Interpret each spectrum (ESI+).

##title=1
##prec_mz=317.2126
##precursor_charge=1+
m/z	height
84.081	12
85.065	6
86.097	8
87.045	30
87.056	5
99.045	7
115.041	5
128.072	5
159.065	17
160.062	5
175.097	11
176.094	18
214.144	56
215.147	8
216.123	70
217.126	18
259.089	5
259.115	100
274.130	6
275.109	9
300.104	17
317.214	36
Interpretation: By mass alone: 99.045 C5H7O2+, 87.045 C4H7O2+, 86.097 C5H12N+, 85.065 C5H9O+, 84.081 C5H10N+. Retention 1.3 min.

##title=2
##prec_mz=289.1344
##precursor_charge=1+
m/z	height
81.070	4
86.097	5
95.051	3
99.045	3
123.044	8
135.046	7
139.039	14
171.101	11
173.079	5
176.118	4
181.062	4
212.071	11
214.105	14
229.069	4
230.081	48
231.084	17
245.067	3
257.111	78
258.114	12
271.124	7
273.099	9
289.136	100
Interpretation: By mass alone: 86.097 C5H12N+, 81.070 C6H9+. Retention 0.7 min.

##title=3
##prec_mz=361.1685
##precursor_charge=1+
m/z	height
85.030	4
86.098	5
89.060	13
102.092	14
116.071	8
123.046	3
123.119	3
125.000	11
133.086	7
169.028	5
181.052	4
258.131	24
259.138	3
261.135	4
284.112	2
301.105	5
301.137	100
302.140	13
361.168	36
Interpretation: By mass alone: 116.071 C5H10NO2+, 102.092 C5H12NO+, 89.060 C4H9O2+. Retention 0.8 min.

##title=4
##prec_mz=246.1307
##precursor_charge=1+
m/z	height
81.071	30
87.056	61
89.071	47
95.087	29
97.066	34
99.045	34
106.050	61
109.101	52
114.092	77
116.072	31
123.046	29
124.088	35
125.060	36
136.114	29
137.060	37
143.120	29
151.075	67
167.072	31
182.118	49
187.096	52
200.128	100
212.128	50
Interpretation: By mass alone: 109.101 C8H13+, 106.050 C3H8NO3+. Retention 1.1 min.

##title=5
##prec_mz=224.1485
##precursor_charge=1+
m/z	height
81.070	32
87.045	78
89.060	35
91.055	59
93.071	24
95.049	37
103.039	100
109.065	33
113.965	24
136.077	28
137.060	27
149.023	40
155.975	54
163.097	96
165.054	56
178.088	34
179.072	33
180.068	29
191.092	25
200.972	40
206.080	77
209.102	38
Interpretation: Best ion formula, uncertain: C9H22NO5+. This ion alone may not settle the call. Retention 0.7 min.

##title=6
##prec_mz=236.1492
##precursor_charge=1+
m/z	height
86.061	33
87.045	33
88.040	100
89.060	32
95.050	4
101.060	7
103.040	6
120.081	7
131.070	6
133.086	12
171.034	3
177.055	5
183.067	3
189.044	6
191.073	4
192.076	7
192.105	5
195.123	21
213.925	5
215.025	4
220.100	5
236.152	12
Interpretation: Ion C10H22NO5+, likely [M+H]+ of C10H21NO5; structure open. Confidence 0.89. Retention 0.7 min.
Peak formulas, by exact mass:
86.061 = C4H8NO+
87.045 = C4H7O2+
88.040 = C3H6NO2+
89.060 = C4H9O2+
101.060 = C5H9O2+
103.040 = C4H7O3+
120.081 = C8H10N+
131.070 = C6H11O3+
195.123 = C8H19O5+
236.152 = C10H22NO5+ precursor

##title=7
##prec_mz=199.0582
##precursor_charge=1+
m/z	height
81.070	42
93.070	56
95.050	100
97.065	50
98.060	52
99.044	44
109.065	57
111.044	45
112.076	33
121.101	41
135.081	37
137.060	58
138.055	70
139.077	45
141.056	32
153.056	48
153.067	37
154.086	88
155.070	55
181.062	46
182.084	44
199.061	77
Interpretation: Composition C9H11O5+; not identified further. Retention 0.5 min.

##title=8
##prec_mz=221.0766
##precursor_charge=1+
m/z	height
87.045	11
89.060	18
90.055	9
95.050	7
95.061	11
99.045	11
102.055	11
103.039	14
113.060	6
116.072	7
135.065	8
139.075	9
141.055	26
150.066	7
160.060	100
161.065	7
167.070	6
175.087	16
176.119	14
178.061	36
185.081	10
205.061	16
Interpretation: By mass alone: 141.055 C7H9O3+, 103.039 C4H7O3+, 102.055 C4H8NO2+, 95.061 C5H7N2+, 95.050 C6H7O+, 90.055 C3H8NO2+, 89.060 C4H9O2+, 87.045 C4H7O2+. Retention 0.6 min.

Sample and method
Organism: Homo sapiens
Instrument: Q Exactive
Preparation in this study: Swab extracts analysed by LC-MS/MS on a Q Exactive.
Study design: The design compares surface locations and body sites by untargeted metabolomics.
Area: left
Material: skin swab
Study: MS Human habitat Group 3
MassIVE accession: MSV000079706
